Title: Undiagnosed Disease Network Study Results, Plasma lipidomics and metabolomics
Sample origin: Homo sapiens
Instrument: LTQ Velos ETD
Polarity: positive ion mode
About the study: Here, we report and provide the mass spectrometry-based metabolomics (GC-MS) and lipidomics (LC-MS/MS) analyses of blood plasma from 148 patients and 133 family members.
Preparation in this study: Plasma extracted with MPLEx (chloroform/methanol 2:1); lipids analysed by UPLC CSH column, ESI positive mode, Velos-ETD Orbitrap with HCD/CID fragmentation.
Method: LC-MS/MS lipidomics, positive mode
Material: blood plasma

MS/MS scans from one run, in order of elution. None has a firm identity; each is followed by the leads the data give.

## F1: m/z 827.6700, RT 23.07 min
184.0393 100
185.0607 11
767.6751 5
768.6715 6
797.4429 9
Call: Tentatively the lipid PC O-40:3 (C48H92NO7P, [M+H]+). What was isolated is the M+1 isotope of that ion. Estimated probability 0.68.

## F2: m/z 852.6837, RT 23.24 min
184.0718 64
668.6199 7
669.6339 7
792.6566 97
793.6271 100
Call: Tentative composition C50H95NO7P+.

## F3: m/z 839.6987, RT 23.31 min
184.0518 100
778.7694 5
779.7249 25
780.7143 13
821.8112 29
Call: Probably SM 44:3;O2, C49H95N2O6P, as [M+H]+. A better scan would help confirm this. Estimated probability 0.74.

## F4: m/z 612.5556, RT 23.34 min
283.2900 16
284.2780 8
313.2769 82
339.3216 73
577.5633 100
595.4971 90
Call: Composition C37H74NO5+; not identified further. A better scan would help confirm this. Some main peaks are unassigned, so the spectrum may be mixed.

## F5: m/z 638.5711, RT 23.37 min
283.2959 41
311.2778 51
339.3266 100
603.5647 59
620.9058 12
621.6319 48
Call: Tentative composition C39H76NO5+. Some main peaks are unassigned, so the spectrum may be mixed.

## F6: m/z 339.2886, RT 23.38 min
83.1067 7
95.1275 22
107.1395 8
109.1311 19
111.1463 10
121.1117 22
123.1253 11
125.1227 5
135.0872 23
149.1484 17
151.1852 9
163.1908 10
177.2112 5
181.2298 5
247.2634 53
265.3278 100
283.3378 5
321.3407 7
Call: Composition C21H39O3+; not identified further. A better scan would help confirm this. Some main peaks are unassigned, so the spectrum may be mixed.

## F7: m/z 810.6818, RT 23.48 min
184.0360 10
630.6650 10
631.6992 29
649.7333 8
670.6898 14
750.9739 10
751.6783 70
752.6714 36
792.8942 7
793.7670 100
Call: Tentative composition C48H92NO8+. A better scan would help confirm this.

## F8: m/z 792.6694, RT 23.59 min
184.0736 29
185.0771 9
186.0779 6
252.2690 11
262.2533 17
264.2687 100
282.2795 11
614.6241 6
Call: Tentatively the lipid HexCer 42:2;O2 (C48H91NO8, [M+H-H2O]+). Estimated probability 0.56.
Fragment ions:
184.0736 = C9H12O4+•
252.2690 = C17H34N+
262.2533 = C18H32N+
264.2687 = C18H34N+
282.2795 = C18H36NO+
614.6241 = C42H80NO+

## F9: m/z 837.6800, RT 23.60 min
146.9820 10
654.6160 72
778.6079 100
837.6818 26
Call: Probably SM 42:1;O2, C47H95N2O6P, as [M+Na]+. Estimated probability 0.87.
Fragment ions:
146.9820 = C2H5NaO4P+
778.6079 = C44H86NNaO6P+ (C3H9N lost)
837.6818 = precursor

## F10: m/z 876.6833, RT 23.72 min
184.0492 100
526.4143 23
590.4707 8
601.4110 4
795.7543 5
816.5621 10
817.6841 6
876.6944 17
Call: Tentative composition C52H95NO7P+. A better scan would help confirm this. Estimated probability 0.83.
Fragment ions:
590.4707 = C36H65NO3P+
817.6841 = C51H94O5P+ (CHNO2 lost)
876.6944 = precursor

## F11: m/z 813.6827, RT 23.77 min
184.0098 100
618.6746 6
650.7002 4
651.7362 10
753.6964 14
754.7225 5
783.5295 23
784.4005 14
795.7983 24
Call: Tentative composition C47H94N2O6P+. A better scan would help confirm this.

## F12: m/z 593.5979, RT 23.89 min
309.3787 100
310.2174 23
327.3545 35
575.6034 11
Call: Tentative composition C38H77N2O2+. A better scan would help confirm this. Some main peaks are unassigned, so the spectrum may be mixed.

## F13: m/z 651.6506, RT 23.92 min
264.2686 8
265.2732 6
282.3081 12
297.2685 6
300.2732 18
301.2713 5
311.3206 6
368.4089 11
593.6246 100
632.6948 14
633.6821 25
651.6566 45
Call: Likely inorganic or metal-containing ion. A better scan would help confirm this. Estimated probability 0.78.

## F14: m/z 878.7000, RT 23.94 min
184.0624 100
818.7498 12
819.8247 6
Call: Tentative composition C52H97NO7P+. A better scan would help confirm this. Some main peaks are unassigned, so the spectrum may be mixed.

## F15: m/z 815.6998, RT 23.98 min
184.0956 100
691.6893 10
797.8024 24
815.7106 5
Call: Tentative composition C47H96N2O6P+. A better scan would help confirm this.
